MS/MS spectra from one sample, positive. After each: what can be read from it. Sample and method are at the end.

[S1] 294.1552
57.035;6 [C3H5O+] 69.071;7 [C5H9+] 73.066;16 [C4H9O+] 101.024;6 [C4H5O3+] 101.060;20 [C5H9O2+] 105.071;82 [C8H9+] 115.076;66 [C6H11O2+] 117.055;100 [C5H9O3+] 118.059;6 120.081;7 121.029;6 [C7H5O2+] 121.065;9 [C8H9O+] 135.066;35 [C5H11O4+] 135.080;8 [C9H11O+] 143.071;98 [C7H11O3+] 144.074;7 220.061;6 259.118;8 [C12H19O6+ (loss of H2O + NH3)]
Result: Ion C12H24NO7+, likely [M+NH4]+ of C12H20O7; structure open. Observed at 5.4 min.

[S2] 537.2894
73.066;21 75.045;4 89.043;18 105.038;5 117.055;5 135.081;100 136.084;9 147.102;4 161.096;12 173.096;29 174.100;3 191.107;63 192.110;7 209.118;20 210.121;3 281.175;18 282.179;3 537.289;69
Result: Low-mass fragments fit 135.081 C9H11O+, 117.055 C5H9O3+, 73.066 C4H9O+. Observed at 5.6 min.

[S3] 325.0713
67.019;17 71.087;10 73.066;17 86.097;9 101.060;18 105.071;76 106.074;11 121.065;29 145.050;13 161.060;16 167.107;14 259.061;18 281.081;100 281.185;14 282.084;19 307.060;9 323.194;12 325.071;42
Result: Ion formula probably C18H13O6+. This ion alone may not settle the call. Observed at 5.6 min.

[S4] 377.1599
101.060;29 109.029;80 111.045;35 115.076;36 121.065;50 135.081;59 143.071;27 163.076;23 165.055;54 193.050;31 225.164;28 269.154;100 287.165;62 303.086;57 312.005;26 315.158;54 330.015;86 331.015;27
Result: Low-mass fragments fit 143.071 C7H11O3+, 135.081 C9H11O+, 121.065 C8H9O+, 115.076 C6H11O2+, 111.045 C6H7O2+, 109.029 C6H5O2+, 101.060 C5H9O2+. Observed at 5.5 min.

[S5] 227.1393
69.035;11 [C4H5O+] 73.066;8 [C4H9O+] 83.050;13 [C5H7O+] 83.086;12 [C6H11+] 86.061;15 [C4H8NO+] 86.097;85 [C5H12N+] 101.024;11 [C4H5O3+] 101.060;17 [C5H9O2+] 109.065;11 [C7H9O+] 135.081;12 [C9H11O+ (loss of C2H8N2O2)] 163.112;11 163.940;13 181.134;15 [C10H17N2O+ (loss of CH2O2)] 181.951;12 182.155;11 209.117;15 225.164;18 227.140;100 [precursor]
Result: Ion formula probably C11H19N2O3+. Observed at 5.5 min.

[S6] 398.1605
109.029;44 [C6H5O2+] 121.065;62 [C8H9O+] 135.081;40 [C9H11O+] 154.062;45 [C8H10O3+•] 155.066;30 170.045;30 [C7H8NO4+] 211.112;54 [C15H15O+] 218.080;45 232.098;32 [C13H14NO3+] 269.153;68 [C18H21O2+] 287.164;100 315.160;64 [C19H23O4+ (loss of C3HNO2)] 318.148;41 [C18H22O5+•] 320.129;29 [C20H18NO3+ (loss of C2H6O3)] 334.144;56 [C21H20NO3+ (loss of CH2O2 + H2O)] 336.160;67 [C21H22NO3+ (loss of CH2O3)] 352.154;98 [C21H22NO4+ (loss of CH2O2)] 362.137;38
Result: Ion C22H24NO6+, likely [M+H]+ of C22H23NO6; structure open. Observed at 5.6 min.

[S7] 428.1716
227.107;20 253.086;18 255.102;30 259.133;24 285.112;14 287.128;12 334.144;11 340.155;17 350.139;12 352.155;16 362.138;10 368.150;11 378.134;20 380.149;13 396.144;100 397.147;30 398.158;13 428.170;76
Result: Reads as metal adduct ion. Observed at 5.6 min.

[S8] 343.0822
67.019;9 [C4H3O+] 257.153;3 259.060;11 [C14H11O5+ (loss of C4H4O2)] 281.081;100 [C17H13O4+ (loss of CH2O3)] 282.084;21 299.092;6 [C17H15O5+ (loss of CO2)] 299.164;10 303.050;31 [C15H11O7+ (loss of C3H4)] 307.060;7 [C18H11O5+ (loss of 2 H2O)] 325.071;43 [C18H13O6+ (loss of H2O)] 326.074;10
Result: Ion formula probably C18H15O7+. Observed at 5.5 min.

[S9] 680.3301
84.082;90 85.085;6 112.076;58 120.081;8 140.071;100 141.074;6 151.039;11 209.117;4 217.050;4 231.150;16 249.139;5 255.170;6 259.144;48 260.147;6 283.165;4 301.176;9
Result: Low-mass fragments fit 140.071 C7H10NO2+, 120.081 C8H10N+, 112.076 C6H10NO+, 84.082 C5H10N+. Often a marker: 84.082 (lysine or pipecolate immonium); isomers are possible. Observed at 5.6 min.

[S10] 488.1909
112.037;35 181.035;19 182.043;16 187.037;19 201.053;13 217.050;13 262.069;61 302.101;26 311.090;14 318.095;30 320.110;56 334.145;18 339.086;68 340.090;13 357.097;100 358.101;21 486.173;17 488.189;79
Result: No confident match or formula. Observed at 5.6 min.

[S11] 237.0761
105.038;5 111.081;4 123.044;6 [C7H7O2+] 139.076;6 [C8H11O2+ (loss of C4H2O3)] 163.039;14 [C9H7O3+ (loss of C3H6O2)] 163.075;14 [C10H11O2+ (loss of C2H2O3)] 165.055;6 [C9H9O3+ (loss of C3H4O2)] 177.018;41 [C9H5O4+ (loss of C3H8O)] 177.091;3 178.022;4 191.034;47 [C10H7O4+ (loss of C2H6O)] 191.070;14 [C11H11O3+ (loss of CH2O2)] 192.038;5 193.050;16 [C10H9O4+ (loss of C2H4O)] 195.102;10 219.065;100 [C12H11O4+ (loss of H2O)] 220.069;15 237.075;6 [precursor]
Result: [M+H]+ of C12H12O5; best candidate, uncertain: Orthosporin, CC(O)Cc1cc2cc(O)cc(O)c2c(=O)o1. Observed at 5.6 min.
Ranked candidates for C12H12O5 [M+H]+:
Orthosporin, CC(O)Cc1cc2cc(O)cc(O)c2c(=O)o1: 65%
something else: 35%

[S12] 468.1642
135.081;22 [C9H11O+] 173.096;5 [C12H13O+] 209.118;100 [C12H17O3+] 210.121;13 283.155;10 [C15H23O5+] 468.163;17 [precursor]
Result: Ion formula probably C23H27NNaO8+. This ion alone may not settle the call. Observed at 5.6 min.

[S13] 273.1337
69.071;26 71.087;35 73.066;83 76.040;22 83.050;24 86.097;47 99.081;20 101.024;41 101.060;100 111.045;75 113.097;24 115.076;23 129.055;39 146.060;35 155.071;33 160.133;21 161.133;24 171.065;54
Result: Low-mass fragments fit 129.055 C6H9O3+, 115.076 C6H11O2+, 113.097 C7H13O+, 111.045 C6H7O2+, 101.060 C5H9O2+, 101.024 C4H5O3+, 99.081 C6H11O+, 86.097 C5H12N+, 83.050 C5H7O+, 76.040 C2H6NO2+, 73.066 C4H9O+, 71.087 C5H11+, 69.071 C5H9+. Often a marker: 86.097 (leucine or isoleucine immonium); isomers are possible. Observed at 5.5 min.

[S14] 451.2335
135.081;50 [C9H11O+] 136.084;5 173.096;8 [C12H13O+] 209.118;100 [C12H17O3+ (piece *C(C)(C)c1ccc(OCC(O)CO)cc1)] 210.121;14 283.154;6 [C15H23O5+ (piece *C(C)(C)c1ccc(OCC(O)COCC(O)CO)cc1)]
Result: Likely CC(C)(c1ccc(OCC(O)CO)cc1)c1ccc(OCC(O)COCC(O)CO)cc1 (C24H34O8, [M+H]+). Observed at 5.6 min.
Ranked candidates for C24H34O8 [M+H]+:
CC(C)(c1ccc(OCC(O)CO)cc1)c1ccc(OCC(O)COCC(O)CO)cc1: 79%
something else: 21%

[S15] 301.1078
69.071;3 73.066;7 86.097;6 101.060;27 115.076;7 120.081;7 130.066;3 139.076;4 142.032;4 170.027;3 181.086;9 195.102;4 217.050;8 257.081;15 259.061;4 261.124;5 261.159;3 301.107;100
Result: Neutral losses: C3H6 to 259.061. Low-mass fragments fit 130.066 C9H8N+, 120.081 C8H10N+, 115.076 C6H11O2+, 101.060 C5H9O2+, 86.097 C5H12N+, 73.066 C4H9O+, 69.071 C5H9+. Often a marker: 120.081 (phenylalanine immonium), 86.097 (leucine or isoleucine immonium); isomers are possible. Observed at 5.5 min.

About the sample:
Species: Fusarium fujikuroi
MS platform: Q Exactive
Treatment: unconditioned medium control
Material: culture extract
Medium: low-nitrogen ICI medium (6 mM NH4NO3)
Study: Fusarium
